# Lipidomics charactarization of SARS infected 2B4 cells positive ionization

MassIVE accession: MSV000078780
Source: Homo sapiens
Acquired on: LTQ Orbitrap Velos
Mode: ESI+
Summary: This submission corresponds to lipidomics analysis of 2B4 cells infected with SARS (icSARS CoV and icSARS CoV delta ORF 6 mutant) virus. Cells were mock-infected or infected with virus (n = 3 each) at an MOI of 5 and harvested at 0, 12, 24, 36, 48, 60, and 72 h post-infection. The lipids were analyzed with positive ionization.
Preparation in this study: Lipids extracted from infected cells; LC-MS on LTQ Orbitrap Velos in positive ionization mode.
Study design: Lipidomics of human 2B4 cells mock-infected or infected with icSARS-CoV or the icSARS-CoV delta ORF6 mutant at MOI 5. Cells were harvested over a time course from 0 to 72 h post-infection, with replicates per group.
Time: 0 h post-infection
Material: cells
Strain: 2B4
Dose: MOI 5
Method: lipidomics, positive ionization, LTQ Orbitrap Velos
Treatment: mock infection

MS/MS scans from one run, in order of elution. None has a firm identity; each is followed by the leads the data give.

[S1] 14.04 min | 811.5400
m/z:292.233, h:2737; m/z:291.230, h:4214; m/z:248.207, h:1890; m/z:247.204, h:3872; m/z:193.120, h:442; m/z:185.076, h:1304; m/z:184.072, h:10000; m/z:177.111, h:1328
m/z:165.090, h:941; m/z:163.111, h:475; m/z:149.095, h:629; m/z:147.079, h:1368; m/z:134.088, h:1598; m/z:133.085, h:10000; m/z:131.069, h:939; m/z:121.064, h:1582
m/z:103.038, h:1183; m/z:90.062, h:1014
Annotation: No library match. Formula: undetermined. Low-mass fragments fit 133.085 C6H13O3+, 121.064 C8H9O+, 103.038 C4H7O3+. Possible markers: 133.085 (polyethylene glycol unit).

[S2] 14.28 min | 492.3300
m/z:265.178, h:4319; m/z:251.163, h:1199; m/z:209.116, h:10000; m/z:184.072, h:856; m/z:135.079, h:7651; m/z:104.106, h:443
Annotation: [M+NH4]+ of C28H42O6; a weak lead is CCC(C)OCC(O)COc1ccc(C(C)(C)c2ccc(OCC(O)COC(C)C)cc2)cc1 or something close to it. Likely class: Benzene and substituted derivatives. Estimated probability 0.51.
Structure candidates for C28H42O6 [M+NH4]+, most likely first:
- CC(C)OCC(O)COc1ccc(C(C)(C)c2ccc(OCC(O)COC(C)(C)C)cc2)cc1 (20%)
- CCC(C)OCC(O)COc1ccc(C(C)(C)c2ccc(OCC(O)COC(C)C)cc2)cc1 (14%)
- none of these (66%)
Peaks:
- 135.079 = C9H11O+
- 209.116 = C12H17O3+
- 251.163 = C15H23O3+
- 265.178 = C16H25O3+

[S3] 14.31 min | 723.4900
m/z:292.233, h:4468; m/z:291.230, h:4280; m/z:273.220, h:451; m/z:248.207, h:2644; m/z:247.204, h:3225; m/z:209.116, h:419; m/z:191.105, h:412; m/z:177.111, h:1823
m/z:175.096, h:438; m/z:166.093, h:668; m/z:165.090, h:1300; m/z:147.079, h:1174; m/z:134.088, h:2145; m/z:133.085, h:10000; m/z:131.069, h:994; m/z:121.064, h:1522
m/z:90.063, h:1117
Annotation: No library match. Formula: undetermined. Low-mass fragments fit 133.085 C6H13O3+, 131.069 C6H11O3+. Possible markers: 133.085 (polyethylene glycol unit).

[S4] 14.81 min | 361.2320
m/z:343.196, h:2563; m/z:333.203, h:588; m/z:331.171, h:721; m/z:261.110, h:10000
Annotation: Tentative composition C20H34NaO4+. This ion alone may not settle the call.

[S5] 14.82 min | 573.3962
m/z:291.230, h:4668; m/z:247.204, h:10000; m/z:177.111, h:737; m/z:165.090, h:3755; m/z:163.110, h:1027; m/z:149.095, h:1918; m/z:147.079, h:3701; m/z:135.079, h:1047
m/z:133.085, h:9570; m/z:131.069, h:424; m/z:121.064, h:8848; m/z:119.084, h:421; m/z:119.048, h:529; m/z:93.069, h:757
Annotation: Tentatively CCCCCCCCCc1ccc(OCCOCCOCCOCCOCCOCCOCCOCCO)cc1 (C31H56O9, [M+H]+). Likely class: Phenol ethers. Estimated probability 0.54.
Structure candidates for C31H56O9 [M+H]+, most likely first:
- CCCCCCCCCc1ccc(OCCOCCOCCOCCOCCOCCOCCOCCO)cc1 (54%)
- CCCCCCC(C)(C)c1ccc(OCCOCCOCCOCCOCCOCCOCCOCCO)cc1 (3%)
- CCC(C)CCC(CC)c1ccc(OCCOCCOCCOCCOCCOCCOCCOCCO)cc1 (3%)
- none of these (40%)
Peaks:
- 93.069 = C7H9+
- 119.048 = C8H7O+
- 119.084 = C9H11+
- 121.064 = C8H9O+
- 131.069 = C6H11O3+
- 135.079 = C9H11O+
- 147.079 = C10H11O+
- 149.095 = C10H13O+
- 163.110 = C11H15O+
- 165.090 = C10H13O2+
- 247.204 = C17H27O+
- 291.230 = C19H31O2+

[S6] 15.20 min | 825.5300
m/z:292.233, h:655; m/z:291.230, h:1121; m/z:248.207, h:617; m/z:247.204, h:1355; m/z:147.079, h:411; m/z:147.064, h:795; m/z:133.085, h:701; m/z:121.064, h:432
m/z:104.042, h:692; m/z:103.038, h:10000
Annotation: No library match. Formula: undetermined. Low-mass fragments fit 133.085 C6H13O3+, 103.038 C4H7O3+.

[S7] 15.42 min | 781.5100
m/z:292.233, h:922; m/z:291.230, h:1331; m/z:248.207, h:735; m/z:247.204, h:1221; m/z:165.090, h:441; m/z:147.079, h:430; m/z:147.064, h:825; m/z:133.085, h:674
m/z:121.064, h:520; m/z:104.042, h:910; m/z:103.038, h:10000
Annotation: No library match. Formula: undetermined. Low-mass fragments fit 133.085 C6H13O3+, 121.064 C8H9O+, 103.038 C4H7O3+.

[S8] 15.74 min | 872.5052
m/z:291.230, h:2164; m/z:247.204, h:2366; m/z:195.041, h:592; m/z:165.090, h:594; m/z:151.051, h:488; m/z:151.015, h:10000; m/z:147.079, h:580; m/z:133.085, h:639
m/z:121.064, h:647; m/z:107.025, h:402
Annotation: Tentative composition C48H74NO13+. A better scan would help confirm this. Some main peaks are unassigned, so the spectrum may be mixed.

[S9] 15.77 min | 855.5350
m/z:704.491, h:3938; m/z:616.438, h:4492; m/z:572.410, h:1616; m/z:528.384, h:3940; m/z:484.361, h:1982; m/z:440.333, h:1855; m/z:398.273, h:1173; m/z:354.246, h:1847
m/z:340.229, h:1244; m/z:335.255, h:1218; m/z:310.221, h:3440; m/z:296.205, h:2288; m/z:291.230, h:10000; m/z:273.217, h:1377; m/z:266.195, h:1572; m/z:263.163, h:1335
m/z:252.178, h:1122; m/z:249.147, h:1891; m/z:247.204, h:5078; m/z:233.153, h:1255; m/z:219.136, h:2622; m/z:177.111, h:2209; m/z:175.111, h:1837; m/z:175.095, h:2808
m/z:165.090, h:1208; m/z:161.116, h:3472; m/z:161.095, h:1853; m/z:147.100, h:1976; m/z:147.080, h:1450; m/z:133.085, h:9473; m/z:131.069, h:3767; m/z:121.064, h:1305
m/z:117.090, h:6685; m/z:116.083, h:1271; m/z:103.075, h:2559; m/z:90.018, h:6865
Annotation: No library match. Formula: undetermined. Low-mass fragments fit 161.116 C8H17O3+, 121.064 C8H9O+, 103.075 C5H11O2+.

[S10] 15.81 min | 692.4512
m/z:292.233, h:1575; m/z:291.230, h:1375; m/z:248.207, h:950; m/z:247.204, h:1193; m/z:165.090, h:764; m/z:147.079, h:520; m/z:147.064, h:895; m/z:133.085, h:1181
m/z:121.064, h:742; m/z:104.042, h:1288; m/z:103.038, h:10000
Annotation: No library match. Formula: undetermined. Low-mass fragments fit 133.085 C6H13O3+, 121.064 C8H9O+, 103.038 C4H7O3+.

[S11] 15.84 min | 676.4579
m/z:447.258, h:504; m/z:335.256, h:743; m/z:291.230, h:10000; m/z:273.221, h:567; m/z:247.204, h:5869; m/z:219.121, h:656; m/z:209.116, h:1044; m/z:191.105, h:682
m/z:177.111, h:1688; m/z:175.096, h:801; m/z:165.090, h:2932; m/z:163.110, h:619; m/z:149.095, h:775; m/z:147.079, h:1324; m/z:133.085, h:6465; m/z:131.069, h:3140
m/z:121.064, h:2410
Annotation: [M+NH4]+ of C35H62O11; a weak lead is CCCCCCCCCc1ccc(OCCOCCOCCOCCOCCOCCOCCOCCOCCOCC=O)cc1 or something close to it. Likely class: Phenol ethers. Estimated probability 0.52.
Structure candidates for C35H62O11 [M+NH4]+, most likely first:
- CCCCCCCCCc1ccc(OCCOCCOCCOCCOCCOCCOCCOCCOCCC(=O)OC)cc1 (30%)
- CCCCCCCCCc1ccc(OCCOCCOCCOCCOCCOCCOCCOCCOCCOC(C)=O)cc1 (16%)
- CCCCCCCCCc1ccc(OCCOCCOCCOCCOCCOCCOCCOCCOCCOCC=O)cc1 (5%)
- none of these (49%)
Peaks:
- 121.064 = C8H9O+
- 131.069 = C6H11O3+
- 133.085 = C6H13O3+
- 147.079 = C10H11O+
- 149.095 = C10H13O+
- 163.110 = C11H15O+
- 165.090 = C10H13O2+
- 175.096 = C8H15O4+
- 177.111 = C8H17O4+
- 191.105 = C12H15O2+
- 209.116 = C12H17O3+
- 219.121 = C10H19O5+
- 247.204 = C17H27O+
- 273.221 = C19H29O+
- 291.230 = C19H31O2+
- 335.256 = C21H35O3+

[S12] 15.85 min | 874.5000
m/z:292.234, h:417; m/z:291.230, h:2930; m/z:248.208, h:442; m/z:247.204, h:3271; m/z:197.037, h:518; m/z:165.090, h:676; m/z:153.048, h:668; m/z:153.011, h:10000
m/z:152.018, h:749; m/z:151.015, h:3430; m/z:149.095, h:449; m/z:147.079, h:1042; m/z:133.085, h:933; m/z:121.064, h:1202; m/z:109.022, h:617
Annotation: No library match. Formula: undetermined. Low-mass fragments fit 133.085 C6H13O3+, 121.064 C8H9O+.

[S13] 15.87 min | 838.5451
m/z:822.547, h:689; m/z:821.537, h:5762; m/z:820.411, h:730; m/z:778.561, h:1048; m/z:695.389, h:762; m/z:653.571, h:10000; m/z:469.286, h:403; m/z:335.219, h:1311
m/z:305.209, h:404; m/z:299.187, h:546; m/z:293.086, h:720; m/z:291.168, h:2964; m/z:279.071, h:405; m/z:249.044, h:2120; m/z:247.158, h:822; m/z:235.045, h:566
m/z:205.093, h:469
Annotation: Tentative composition C42H80NO15+. A better scan would help confirm this.

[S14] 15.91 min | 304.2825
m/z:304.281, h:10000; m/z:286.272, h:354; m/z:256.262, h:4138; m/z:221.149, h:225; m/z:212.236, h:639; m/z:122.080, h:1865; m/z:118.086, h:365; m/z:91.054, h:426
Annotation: [M+H]+ of C17H37NO3; a weak lead is N,N-bis(2-hydroxyethyl)tridecan-1-amine oxide, CCCCCCCCCCCCC[N+]([O-])(CCO)CCO or something close to it. Likely class: Organonitrogen compounds. Estimated probability 0.52.
Structure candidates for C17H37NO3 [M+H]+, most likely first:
- N,N-bis(2-hydroxyethyl)tridecan-1-amine oxide, CCCCCCCCCCCCC[N+]([O-])(CCO)CCO (39%)
- none of these (61%)
Peaks:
- 91.054 = C7H7+
- 118.086 = C5H12NO2+
- 122.080 = C4H12NO3+
- 212.236 = C14H30N+ loss of C3H8O3
- 256.262 = C16H34NO+ loss of CH4O2
- 286.272 = C17H36NO2+ loss of H2O
- 304.281 = C17H38NO3+ (precursor)

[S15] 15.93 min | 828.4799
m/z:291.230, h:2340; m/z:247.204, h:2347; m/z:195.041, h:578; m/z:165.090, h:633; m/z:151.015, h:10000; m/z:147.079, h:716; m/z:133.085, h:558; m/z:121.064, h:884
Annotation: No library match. Formula: undetermined. Low-mass fragments fit 133.085 C6H13O3+, 121.064 C8H9O+.

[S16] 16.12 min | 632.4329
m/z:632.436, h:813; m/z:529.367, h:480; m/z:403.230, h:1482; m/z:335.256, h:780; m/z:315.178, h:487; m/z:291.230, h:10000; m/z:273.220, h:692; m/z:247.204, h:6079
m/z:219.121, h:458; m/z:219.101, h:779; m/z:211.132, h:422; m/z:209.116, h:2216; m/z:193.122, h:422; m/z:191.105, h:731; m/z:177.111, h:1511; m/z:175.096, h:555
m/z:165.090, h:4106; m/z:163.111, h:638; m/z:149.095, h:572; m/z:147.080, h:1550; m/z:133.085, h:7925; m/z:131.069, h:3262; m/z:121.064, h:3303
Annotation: C33H62NO10+; most likely C33H58O10 as [M+NH4]+. No structure assigned. Estimated probability 0.86.
Structure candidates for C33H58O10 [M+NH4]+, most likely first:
- CCCCCCCCCc1ccc(OCCOCCOCCOCCOCCOCCOCCOCCC(=O)OC)cc1 (48%)
- CCCCCCCCCc1ccc(OCCOCCOCCOCCOCCOCCOCCOCCOCC=O)cc1 (7%)
- CCCCCCCCCc1ccc(OCCOCCOCCOCCOCCOCCOCCOCCOC(C)=O)cc1 (4%)
- none of these (41%)
Peaks:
- 121.064 = C8H9O+
- 131.069 = C6H11O3+
- 133.085 = C6H13O3+
- 147.080 = C10H11O+
- 149.095 = C10H13O+
- 163.111 = C11H15O+
- 165.090 = C10H13O2+
- 175.096 = C8H15O4+
- 177.111 = C8H17O4+
- 191.105 = C12H15O2+
- 209.116 = C12H17O3+
- 211.132 = C12H19O3+
- 219.101 = C13H15O3+
- 219.121 = C10H19O5+
- 247.204 = C17H27O+
- 273.220 = C19H29O+
- 291.230 = C19H31O2+
- 315.178 = C16H27O6+
- 335.256 = C21H35O3+
- 403.230 = C20H35O8+
- 529.367 = C29H53O8+
- 632.436 = C33H62NO10+ (precursor)
